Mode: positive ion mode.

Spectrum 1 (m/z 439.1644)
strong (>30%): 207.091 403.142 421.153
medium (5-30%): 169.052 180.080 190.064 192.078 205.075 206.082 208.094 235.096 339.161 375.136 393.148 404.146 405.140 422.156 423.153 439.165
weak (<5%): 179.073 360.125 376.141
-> Likely formula C22H23ClN6O2 ([M+H]+, ion C22H24ClN6O2+). Class: Azoles. Estimated probability 0.96. Retention time: 4.0 min.
Assigned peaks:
m/z 439.165 C22H24ClN6O2+ precursor
m/z 421.153 C22H22ClN6O+ (loss of H2O)
m/z 403.142 C22H20ClN6+ (loss of 2 H2O)
m/z 192.078 C8H15ClNO2+
m/z 190.064 C14H8N+
m/z 180.080 C13H10N+
m/z 169.052 C8H10ClN2+
Possible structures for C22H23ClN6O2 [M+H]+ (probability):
CC(O)CCc1nc(Cl)c(CO)n1Cc1ccc(-c2ccccc2-c2nn[nH]n2)cc1 (19%)
CCCC(O)c1nc(Cl)c(CO)n1Cc1ccc(-c2ccccc2-c2nn[nH]n2)cc1 (15%)
not listed (66%)

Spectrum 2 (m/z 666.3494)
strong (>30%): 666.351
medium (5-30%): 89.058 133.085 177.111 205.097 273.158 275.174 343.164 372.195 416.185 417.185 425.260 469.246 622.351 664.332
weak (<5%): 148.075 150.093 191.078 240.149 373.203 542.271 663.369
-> Low-mass fragments fit 89.058 C4H9O2+. Possible markers: 89.058 (polyethylene glycol unit). No confident formula. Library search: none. Retention time: 4.0 min.

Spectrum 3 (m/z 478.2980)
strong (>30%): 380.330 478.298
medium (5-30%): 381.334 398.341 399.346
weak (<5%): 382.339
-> Best ion formula, uncertain: C27H44NO4S+. Estimated probability 0.63. Retention time: 4.1 min.
Assigned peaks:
m/z 478.298 C27H44NO4S+ precursor
m/z 398.341 C27H44NO+ (loss of SO3)
m/z 380.330 C27H42N+ (loss of H2O4S)

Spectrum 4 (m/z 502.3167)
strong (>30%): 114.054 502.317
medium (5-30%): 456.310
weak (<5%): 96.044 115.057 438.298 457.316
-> Best ion formula, uncertain: C29H44NO6+. Estimated probability 0.50. Retention time: 4.0 min.
Assigned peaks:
m/z 502.317 C29H44NO6+ precursor
m/z 456.310 C28H42NO4+ (loss of CH2O2)
m/z 114.054 C5H8NO2+

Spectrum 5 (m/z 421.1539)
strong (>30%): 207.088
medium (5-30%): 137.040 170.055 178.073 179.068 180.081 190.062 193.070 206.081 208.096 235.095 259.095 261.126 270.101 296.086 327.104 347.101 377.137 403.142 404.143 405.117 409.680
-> [M+H]+ of C22H21ClN6O; best candidate, uncertain: Losartan Carboxaldehyde, CCCCc1nc(Cl)c(C=O)n1Cc1ccc(-c2ccccc2-c2nn[nH]n2)cc1. Estimated probability 0.56. Retention time: 4.0 min.
Assigned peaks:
m/z 405.117 C21H18ClN6O+ (loss of CH4)
m/z 403.142 C22H20ClN6+ (loss of H2O)
m/z 347.101 C20H16ClN4+ (loss of C2H6N2O)
m/z 259.095 C16H11N4+ (loss of C6H11ClN2O)
m/z 235.095 C14H11N4+ (loss of C8H11ClN2O)
m/z 206.081 C6H13ClN5O+
m/z 180.081 C13H10N+
m/z 179.068 C5H12ClN4O+
Possible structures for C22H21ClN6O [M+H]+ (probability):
Losartan Carboxaldehyde, CCCCc1nc(Cl)c(C=O)n1Cc1ccc(-c2ccccc2-c2nn[nH]n2)cc1 (56%)
not listed (44%)

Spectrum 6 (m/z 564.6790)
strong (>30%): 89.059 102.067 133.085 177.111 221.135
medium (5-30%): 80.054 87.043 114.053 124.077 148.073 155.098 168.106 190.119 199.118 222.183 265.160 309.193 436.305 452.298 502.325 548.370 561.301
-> Low-mass fragments fit 89.059 C4H9O2+, 87.043 C4H7O2+. Possible markers: 89.059 (polyethylene glycol unit). No confident formula. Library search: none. Retention time: 4.0 min.

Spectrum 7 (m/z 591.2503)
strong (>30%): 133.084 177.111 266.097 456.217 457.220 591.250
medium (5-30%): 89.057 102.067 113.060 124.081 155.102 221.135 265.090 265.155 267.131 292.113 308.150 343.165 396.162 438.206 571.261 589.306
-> Best ion formula, uncertain: C33H36FN2O7+. Estimated probability 0.56. Retention time: 4.1 min.
Assigned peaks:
m/z 591.250 C33H36FN2O7+ precursor
m/z 457.220 C26H33O7+ (loss of C7H3FN2)
m/z 267.131 C13H19N2O4+
m/z 113.060 C6H9O2+

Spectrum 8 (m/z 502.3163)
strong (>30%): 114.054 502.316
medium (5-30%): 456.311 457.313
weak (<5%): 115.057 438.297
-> Best ion formula, uncertain: C29H44NO6+. Estimated probability 0.50. Retention time: 4.0 min.
Assigned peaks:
m/z 502.316 C29H44NO6+ precursor
m/z 456.311 C28H42NO4+ (loss of CH2O2)
m/z 114.054 C5H8NO2+

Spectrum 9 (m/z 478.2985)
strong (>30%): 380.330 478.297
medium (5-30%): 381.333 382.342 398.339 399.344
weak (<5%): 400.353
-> Best ion formula, uncertain: C27H44NO4S+. Estimated probability 0.63. Retention time: 4.0 min.
Assigned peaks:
m/z 478.297 C27H44NO4S+ precursor
m/z 398.339 C27H44NO+ (loss of SO3)
m/z 382.342 C27H44N+ (loss of O4S)
m/z 380.330 C27H42N+ (loss of H2O4S)

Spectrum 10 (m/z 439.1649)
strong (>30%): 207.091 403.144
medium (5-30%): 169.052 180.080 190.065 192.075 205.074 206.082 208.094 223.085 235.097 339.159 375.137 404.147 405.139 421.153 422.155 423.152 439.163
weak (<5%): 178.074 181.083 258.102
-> Likely formula C22H23ClN6O2 ([M+H]+, ion C22H24ClN6O2+). Estimated probability 0.95. Retention time: 4.0 min.
Assigned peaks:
m/z 439.163 C22H24ClN6O2+ precursor
m/z 421.153 C22H22ClN6O+ (loss of H2O)
m/z 403.144 C22H20ClN6+ (loss of 2 H2O)
m/z 192.075 C9H10N3O2+
m/z 190.065 C14H8N+
m/z 180.080 C13H10N+
m/z 178.074 C6H13ClN3O+
m/z 169.052 C8H10ClN2+
Possible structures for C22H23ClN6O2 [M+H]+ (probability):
CC(O)CCc1nc(Cl)c(CO)n1Cc1ccc(-c2ccccc2-c2nn[nH]n2)cc1 (19%)
CCCC(O)c1nc(Cl)c(CO)n1Cc1ccc(-c2ccccc2-c2nn[nH]n2)cc1 (15%)
not listed (66%)

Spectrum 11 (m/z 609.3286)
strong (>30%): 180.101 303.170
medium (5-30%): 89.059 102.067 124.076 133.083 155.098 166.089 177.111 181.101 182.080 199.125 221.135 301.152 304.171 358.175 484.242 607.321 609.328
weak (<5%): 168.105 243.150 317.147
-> Likely formula C33H44N4O7 ([M+H]+, ion C33H45N4O7+). Estimated probability 0.79. Retention time: 4.1 min.
Assigned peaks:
m/z 317.147 C17H21N2O4+
m/z 301.152 C17H21N2O3+
m/z 243.150 C15H19N2O+
m/z 182.080 C9H12NO3+
m/z 181.101 C14H13+
m/z 180.101 C10H14NO2+
m/z 124.076 C7H10NO+
Possible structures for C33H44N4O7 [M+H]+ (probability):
CCC1=C(C)C(Cc2[nH]c(Cc3[nH]c(CC4NC(=O)C(C)=C4CCO)c(C)c3CCC(=O)O)c(CCC(=O)O)c2C)NC1=O (30%)
CC=C1C(=O)NC(Cc2[nH]c(Cc3[nH]c(=CC4NC(=O)C(C)C4CC)c(=CO)c3CCC(=O)O)c(CCC(=O)O)c2C)C1C (4%)
CCC1C(=O)NC(Cc2[nH]c(Cc3[nH]c(C=C4NC(=O)C(C)C4CC)c(C)c3CCC(=O)O)c(CCC(=O)O)c2C)C1=CO (4%)
not listed (62%)

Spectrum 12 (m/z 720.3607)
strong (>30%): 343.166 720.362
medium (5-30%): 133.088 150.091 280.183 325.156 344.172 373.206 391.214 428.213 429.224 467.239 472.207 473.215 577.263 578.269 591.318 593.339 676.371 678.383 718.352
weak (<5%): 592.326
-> Precursor loses CO2 to 676.371, C5H7NO3 to 591.318. Low-mass fragments fit 150.091 C9H12NO+. No confident formula. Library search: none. Retention time: 3.9 min.

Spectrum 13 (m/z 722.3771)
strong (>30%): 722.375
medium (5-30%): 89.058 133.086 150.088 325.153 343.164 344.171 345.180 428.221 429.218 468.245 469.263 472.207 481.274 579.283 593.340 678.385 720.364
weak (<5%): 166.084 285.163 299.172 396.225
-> Precursor loses CO2 to 678.385. Low-mass fragments fit 89.058 C4H9O2+. Possible markers: 89.058 (polyethylene glycol unit). No confident formula. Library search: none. Retention time: 4.0 min.

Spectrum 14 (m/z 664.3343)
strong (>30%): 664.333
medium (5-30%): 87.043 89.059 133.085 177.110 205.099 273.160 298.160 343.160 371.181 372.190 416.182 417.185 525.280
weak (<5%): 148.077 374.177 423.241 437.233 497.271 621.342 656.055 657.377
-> Low-mass fragments fit 89.059 C4H9O2+, 87.043 C4H7O2+. Possible markers: 89.059 (polyethylene glycol unit). No confident formula. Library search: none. Retention time: 3.9 min.

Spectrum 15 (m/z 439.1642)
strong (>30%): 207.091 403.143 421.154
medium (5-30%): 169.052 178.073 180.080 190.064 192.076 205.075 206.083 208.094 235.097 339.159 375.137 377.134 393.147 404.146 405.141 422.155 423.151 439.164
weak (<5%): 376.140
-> Likely formula C22H23ClN6O2 ([M+H]+, ion C22H24ClN6O2+). Class: Azoles. Estimated probability 0.96. Retention time: 4.0 min.
Assigned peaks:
m/z 439.164 C22H24ClN6O2+ precursor
m/z 421.154 C22H22ClN6O+ (loss of H2O)
m/z 403.143 C22H20ClN6+ (loss of 2 H2O)
m/z 190.064 C14H8N+
m/z 180.080 C13H10N+
m/z 169.052 C8H10ClN2+
Possible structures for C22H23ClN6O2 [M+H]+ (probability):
CC(O)CCc1nc(Cl)c(CO)n1Cc1ccc(-c2ccccc2-c2nn[nH]n2)cc1 (19%)
CCCC(O)c1nc(Cl)c(CO)n1Cc1ccc(-c2ccccc2-c2nn[nH]n2)cc1 (15%)
not listed (66%)

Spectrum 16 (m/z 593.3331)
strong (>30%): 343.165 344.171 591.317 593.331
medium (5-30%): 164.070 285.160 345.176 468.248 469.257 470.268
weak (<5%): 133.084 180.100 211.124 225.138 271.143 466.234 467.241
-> Likely formula C33H44N4O6 ([M+H]+, ion C33H45N4O6+). Estimated probability 0.86. Retention time: 3.9 min.
Assigned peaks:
m/z 593.331 C33H45N4O6+ precursor
m/z 470.268 C31H36NO3+ (loss of C2H9N3O3)
m/z 469.257 C28H37O6+ (loss of C5H8N4)
m/z 225.138 C15H17N2+
m/z 164.070 C9H10NO2+
Possible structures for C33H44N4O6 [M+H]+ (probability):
CCC1=C(C)C(=O)NC1CC1=NC(=Cc2[nH]c(CC3NC(=O)C(CC)C3C)c(C)c2CCC(=O)O)C(CCC(=O)O)=C1C (in silico) (12%)
CCC=C(C)C(Cc1[nH]c(C=C2N=C(CC3NC(=O)C(C)=C3CC)C(C)=C2CCC(=O)O)c(CCC(=O)O)c1C)NC=O (4%)
not listed (84%)

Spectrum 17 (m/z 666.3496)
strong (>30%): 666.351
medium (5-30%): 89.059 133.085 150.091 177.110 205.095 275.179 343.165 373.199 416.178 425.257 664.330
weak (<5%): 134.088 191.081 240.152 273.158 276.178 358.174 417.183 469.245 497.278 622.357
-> Precursor loses CO2 to 622.357. Low-mass fragments fit 89.059 C4H9O2+. Possible markers: 89.059 (polyethylene glycol unit). No confident formula. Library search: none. Retention time: 4.0 min.

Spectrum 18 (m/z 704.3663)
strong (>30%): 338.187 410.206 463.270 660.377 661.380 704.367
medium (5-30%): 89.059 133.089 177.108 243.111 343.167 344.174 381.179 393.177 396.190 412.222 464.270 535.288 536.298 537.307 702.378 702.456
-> Precursor loses CO2 to 660.377. Low-mass fragments fit 89.059 C4H9O2+. No confident formula. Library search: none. Retention time: 4.1 min.

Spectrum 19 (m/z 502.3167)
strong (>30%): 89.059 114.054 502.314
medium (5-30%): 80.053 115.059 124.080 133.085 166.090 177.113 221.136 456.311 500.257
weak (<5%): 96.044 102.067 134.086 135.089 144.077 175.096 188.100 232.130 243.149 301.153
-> Best ion formula, uncertain: C29H44NO6+. This scan alone may not settle the call. Estimated probability 0.85. Retention time: 3.9 min.
Assigned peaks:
m/z 502.314 C29H44NO6+ precursor
m/z 456.311 C28H42NO4+ (loss of CH2O2)
m/z 175.096 C8H15O4+
m/z 114.054 C5H8NO2+
m/z 96.044 C5H6NO+

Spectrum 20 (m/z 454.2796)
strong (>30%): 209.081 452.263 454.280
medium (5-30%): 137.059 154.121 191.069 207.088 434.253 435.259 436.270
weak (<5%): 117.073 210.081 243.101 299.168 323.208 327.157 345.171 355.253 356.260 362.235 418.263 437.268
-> Precursor loses H2O to 436.270. No confident formula. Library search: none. Retention time: 4.0 min.

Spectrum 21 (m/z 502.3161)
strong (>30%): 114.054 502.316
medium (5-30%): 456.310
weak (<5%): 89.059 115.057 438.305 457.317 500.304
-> Best ion formula, uncertain: C29H44NO6+. Estimated probability 0.50. Retention time: 4.0 min.
Assigned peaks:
m/z 502.316 C29H44NO6+ precursor
m/z 456.310 C28H42NO4+ (loss of CH2O2)
m/z 114.054 C5H8NO2+

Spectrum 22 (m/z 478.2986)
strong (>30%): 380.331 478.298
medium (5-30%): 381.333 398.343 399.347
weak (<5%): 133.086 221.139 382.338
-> Best ion formula, uncertain: C27H44NO4S+. Estimated probability 0.63. Retention time: 4.1 min.
Assigned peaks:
m/z 478.298 C27H44NO4S+ precursor
m/z 398.343 C27H44NO+ (loss of SO3)
m/z 380.331 C27H42N+ (loss of H2O4S)

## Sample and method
Source: Homo sapiens
Instrument: maXis
Study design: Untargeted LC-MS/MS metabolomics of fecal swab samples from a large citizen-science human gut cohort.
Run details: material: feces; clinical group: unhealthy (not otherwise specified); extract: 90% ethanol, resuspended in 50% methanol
Study: AmericanGut3K dataset
Repository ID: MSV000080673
